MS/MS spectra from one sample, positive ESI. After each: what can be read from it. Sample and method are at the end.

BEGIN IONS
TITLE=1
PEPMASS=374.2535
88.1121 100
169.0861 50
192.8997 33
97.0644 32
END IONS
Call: Ion formula probably C19H36NO6+. (p = 0.54) The spectrum may be mixed. RT = 0.6 min Energy setting: 30.
Peak assignments: 169.0861 C9H13O3+ | 97.0644 C6H9O+ | 88.1121 C5H14N+

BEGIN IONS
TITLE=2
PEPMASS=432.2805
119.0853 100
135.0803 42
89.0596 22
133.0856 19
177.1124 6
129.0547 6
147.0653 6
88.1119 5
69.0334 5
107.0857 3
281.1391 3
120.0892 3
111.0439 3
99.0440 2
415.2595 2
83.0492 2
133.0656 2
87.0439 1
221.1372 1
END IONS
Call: Likely Nonaethylene glycol, OCCOCCOCCOCCOCCOCCOCCOCCOCCO (C18H38O10, [M+NH4]+). (p = 0.86) The spectrum may be mixed. RT = 0.6 min Energy setting: 30.
Peak assignments: 177.1124 C8H17O4+ | 147.0653 C6H11O4+ | 135.0803 C9H11O+ | 133.0856 C6H13O3+ | 129.0547 C6H9O3+ | 119.0853 C9H11+ | 89.0596 C4H9O2+ | 69.0334 C4H5O+
Candidates for C18H38O10 [M+NH4]+, with the chance of each: Nonaethylene glycol, OCCOCCOCCOCCOCCOCCOCCOCCOCCO: 0.86 | something else: 0.14

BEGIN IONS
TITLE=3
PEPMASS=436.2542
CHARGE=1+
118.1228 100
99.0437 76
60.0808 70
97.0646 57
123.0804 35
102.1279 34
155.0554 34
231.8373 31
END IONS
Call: Ion formula probably C20H38NO9+. A better scan would help confirm this. (p = 0.87). RT = 0.7 min Energy setting: 30.
Peak assignments: 155.0554 C4H11O6+ | 123.0804 C8H11O+ | 99.0437 C5H7O2+ | 97.0646 C6H9O+

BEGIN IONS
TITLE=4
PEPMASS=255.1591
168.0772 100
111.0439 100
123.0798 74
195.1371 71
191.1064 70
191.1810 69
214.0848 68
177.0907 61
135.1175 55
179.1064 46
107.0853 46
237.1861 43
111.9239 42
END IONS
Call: Ion formula probably C14H23O4+. (p = 0.58) The spectrum may be mixed. RT = 0.6 min Energy setting: 30.
Peak assignments: 195.1371 C12H19O2+ (C2H4O2 lost) | 191.1064 C12H15O2+ (C2H8O2 lost) | 179.1064 C11H15O2+ (C3H8O2 lost) | 177.0907 C11H13O2+ (C3H10O2 lost) | 168.0772 C9H12O3+• | 135.1175 C10H15+ (C4H8O4 lost) | 123.0798 C8H11O+ (C6H12O3 lost) | 111.0439 C6H7O2+ (C8H16O2 lost) | 107.0853 C8H11+ (C6H12O4 lost)

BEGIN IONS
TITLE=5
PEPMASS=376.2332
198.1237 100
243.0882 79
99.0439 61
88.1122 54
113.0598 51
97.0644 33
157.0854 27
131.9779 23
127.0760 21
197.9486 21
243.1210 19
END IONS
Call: Ion formula probably C18H34NO7+. A better scan would help confirm this. (p = 0.80). RT = 0.7 min Energy setting: 30.
Peak assignments: 157.0854 C8H13O3+ | 127.0760 C7H11O2+ | 113.0598 C6H9O2+ | 99.0439 C5H7O2+ | 97.0644 C6H9O+ | 88.1122 C5H14N+

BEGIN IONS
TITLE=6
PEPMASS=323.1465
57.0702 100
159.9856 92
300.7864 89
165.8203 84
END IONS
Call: Ion formula probably C15H24NaO6+. Another ion of the same compound would help confirm this. Much of the strong signal is not assigned to this ion. The spectrum may be mixed. RT = 0.6 min Energy setting: 30.

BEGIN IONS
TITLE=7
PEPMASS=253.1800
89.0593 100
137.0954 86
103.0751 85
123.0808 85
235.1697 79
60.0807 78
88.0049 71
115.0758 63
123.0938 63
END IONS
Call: Ion formula probably C15H25O3+. (p = 0.86) The spectrum may be mixed. RT = 0.7 min Energy setting: 30.
Peak assignments: 235.1697 C15H23O2+ (H2O lost) | 137.0954 C9H13O+ (C6H12O2 lost) | 123.0808 C8H11O+ (C7H14O2 lost) | 115.0758 C6H11O2+ (C9H14O lost) | 103.0751 C5H11O2+ (C10H14O lost)
Candidates for C15H24O3 [M+H]+, with the chance of each: CC12CCC3(OCCO3)C(C)(C)C1CCCC2=O: 0.16 | something else: 0.84

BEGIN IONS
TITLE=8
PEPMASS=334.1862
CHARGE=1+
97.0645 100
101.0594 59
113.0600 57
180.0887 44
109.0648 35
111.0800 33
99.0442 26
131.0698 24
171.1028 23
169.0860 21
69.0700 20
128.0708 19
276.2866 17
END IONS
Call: By mass alone: 169.0860 C9H13O3+, 131.0698 C6H11O3+, 128.0708 C6H10NO2+, 111.0800 C7H11O+, 109.0648 C7H9O+, 101.0594 C5H9O2+, 99.0442 C5H7O2+, 97.0645 C6H9O+, 69.0700 C5H9+. No formula scored well. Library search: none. RT = 0.7 min Energy setting: 30.

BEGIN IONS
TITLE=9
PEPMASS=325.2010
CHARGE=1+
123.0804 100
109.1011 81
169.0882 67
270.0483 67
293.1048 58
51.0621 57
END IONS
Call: The ion is C18H29O5+. A better scan would help confirm this. Much of the strong signal is not assigned to this ion. The spectrum may be mixed. RT = 0.6 min Energy setting: 30.

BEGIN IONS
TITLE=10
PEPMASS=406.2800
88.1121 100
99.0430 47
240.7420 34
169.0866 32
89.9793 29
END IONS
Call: Ion formula probably C20H40NO7+. A better scan would help confirm this. (p = 0.73) The spectrum may be mixed. RT = 0.6 min Energy setting: 30.
Peak assignments: 169.0866 C9H13O3+ | 99.0430 C5H7O2+ | 88.1121 C5H14N+

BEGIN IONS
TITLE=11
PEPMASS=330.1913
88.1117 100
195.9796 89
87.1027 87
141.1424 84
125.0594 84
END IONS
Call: The ion is C16H28NO6+. A better scan would help confirm this. Much of the strong signal is not assigned to this ion. The spectrum may be mixed. RT = 0.6 min Energy setting: 30.

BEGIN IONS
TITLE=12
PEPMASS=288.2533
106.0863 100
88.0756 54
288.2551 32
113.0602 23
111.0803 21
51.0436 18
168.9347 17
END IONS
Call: [M+H]+ of C16H33NO3; a weak lead is Lauryl diethanolamide, CCCCCCCCCCCC(=O)N(CCO)CCO or something close to it. Class: Fatty Acyls. (p = 0.56) The spectrum may be mixed. RT = 0.6 min Energy setting: 30.
Peak assignments: 288.2551 C16H34NO3+ (precursor) | 113.0602 C6H9O2+ (C10H25NO lost) | 111.0803 C7H11O+ (C9H23NO2 lost) | 106.0863 C4H12NO2+ (C12H22O lost) | 88.0756 C4H10NO+
Candidates for C16H33NO3 [M+H]+, with the chance of each: Lauryl diethanolamide, CCCCCCCCCCCC(=O)N(CCO)CCO: 0.56 | something else: 0.44

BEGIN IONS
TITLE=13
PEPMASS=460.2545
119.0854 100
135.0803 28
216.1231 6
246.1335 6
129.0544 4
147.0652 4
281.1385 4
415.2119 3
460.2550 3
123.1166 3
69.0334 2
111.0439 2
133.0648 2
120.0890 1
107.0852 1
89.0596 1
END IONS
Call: By mass alone: 135.0803 C9H11O+, 119.0854 C9H11+. No formula scored well. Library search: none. The spectrum may be mixed. RT = 0.6 min Energy setting: 30.

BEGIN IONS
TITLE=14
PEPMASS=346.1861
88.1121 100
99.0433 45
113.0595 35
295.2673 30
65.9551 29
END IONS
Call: Ion formula probably C16H28NO7+. A better scan would help confirm this. (p = 0.69) The spectrum may be mixed. RT = 0.6 min Energy setting: 30.
Peak assignments: 113.0595 C6H9O2+ | 99.0433 C5H7O2+ | 88.1121 C5H14N+

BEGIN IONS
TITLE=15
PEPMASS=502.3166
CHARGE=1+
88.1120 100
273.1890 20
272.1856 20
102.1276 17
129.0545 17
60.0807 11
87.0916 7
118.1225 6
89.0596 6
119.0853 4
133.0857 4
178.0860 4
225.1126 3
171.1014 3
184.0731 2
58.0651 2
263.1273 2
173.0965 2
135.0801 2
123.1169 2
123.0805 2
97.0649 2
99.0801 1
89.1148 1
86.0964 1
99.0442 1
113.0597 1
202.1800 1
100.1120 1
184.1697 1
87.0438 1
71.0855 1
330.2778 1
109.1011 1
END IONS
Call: Ion formula probably C29H44NO6+. This spectrum alone may not be enough to confirm it. (p = 0.76) The spectrum may be mixed. RT = 0.7 min Energy setting: 30.
Peak assignments: 272.1856 C14H26NO4+ | 129.0545 C6H9O3+ | 119.0853 C9H11+

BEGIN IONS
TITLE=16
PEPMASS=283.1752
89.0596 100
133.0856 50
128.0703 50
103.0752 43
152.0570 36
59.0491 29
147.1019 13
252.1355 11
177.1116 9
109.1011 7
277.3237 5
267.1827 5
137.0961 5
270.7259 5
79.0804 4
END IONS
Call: Ion C12H27O7+, likely [M+H]+ of C12H26O7; structure open. (p = 0.83). RT = 0.6 min Energy setting: 30.
Peak assignments: 177.1116 C8H17O4+ (C4H10O3 lost) | 147.1019 C7H15O3+ (C5H12O4 lost) | 137.0961 C9H13O+ (C3H14O6 lost) | 133.0856 C6H13O3+ (C6H14O4 lost) | 109.1011 C8H13+ (C4H14O7 lost) | 103.0752 C5H11O2+ (C7H16O5 lost) | 89.0596 C4H9O2+ (C8H18O5 lost) | 59.0491 C3H7O+
Candidates for C12H26O7 [M+H]+, with the chance of each: Hexaethylene glycol, OCCOCCOCCOCCOCCOCCO: 0.44 | something else: 0.56

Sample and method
Sample origin: Caenorhabditis elegans
Instrument: Thermo Orbitrap ID-X Tribrid
Study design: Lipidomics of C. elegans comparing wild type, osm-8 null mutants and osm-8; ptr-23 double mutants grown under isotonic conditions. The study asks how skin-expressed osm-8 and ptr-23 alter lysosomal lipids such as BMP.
Genotype: wild type
Medium: NGM plates with OP50, 51 mM NaCl
Time: day 1 adult
Material: whole worms (day 1 adults)
Method: positive mode lipidomics, C18
Dataset: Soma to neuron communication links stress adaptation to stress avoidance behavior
